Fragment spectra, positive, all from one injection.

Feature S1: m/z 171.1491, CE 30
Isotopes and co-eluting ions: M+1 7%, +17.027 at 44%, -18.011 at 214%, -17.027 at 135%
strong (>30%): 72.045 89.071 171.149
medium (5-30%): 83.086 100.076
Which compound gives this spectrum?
Tentatively 3-Cyclohexyl-1,1-dimethylurea, CN(C)C(=O)NC1CCCCC1 (C9H18N2O, [M+H]+). Retention time: 0.7 min.
Assigned peaks: 171.149 precursor; 100.076 C5H10NO+; 89.071 C3H9N2O+; 83.086 C6H11+; 72.045 C3H6NO+
Possible structures for C9H18N2O [M+H]+ (probability): 3-Cyclohexyl-1,1-dimethylurea, CN(C)C(=O)NC1CCCCC1 (54%); other (46%)

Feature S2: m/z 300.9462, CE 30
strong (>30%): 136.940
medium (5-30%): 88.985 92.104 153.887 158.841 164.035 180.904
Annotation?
Probably not a sample metabolite as such: salt cluster ion, C6H9O6Na2K2+. A better scan would help confirm this. The spectrum may be mixed. Retention time: 0.7 min.

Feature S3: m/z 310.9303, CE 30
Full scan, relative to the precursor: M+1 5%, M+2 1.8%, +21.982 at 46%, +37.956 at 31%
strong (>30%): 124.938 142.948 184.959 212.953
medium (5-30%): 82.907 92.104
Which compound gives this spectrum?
Reads as inorganic or metal-containing ion. Retention time: 0.7 min.

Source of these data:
Organism or sample type: Homo sapiens
Instrument: Thermo Q Exactive Orbitrap
Study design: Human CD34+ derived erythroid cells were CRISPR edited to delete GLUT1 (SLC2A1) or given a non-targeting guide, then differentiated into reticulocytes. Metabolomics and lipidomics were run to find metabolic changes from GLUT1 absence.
This injection: material: cultured CD34+-derived reticulocytes; method: lipidomics, positive mode; extract: MeOH:MeCN:H2O (5:3:2)
Title: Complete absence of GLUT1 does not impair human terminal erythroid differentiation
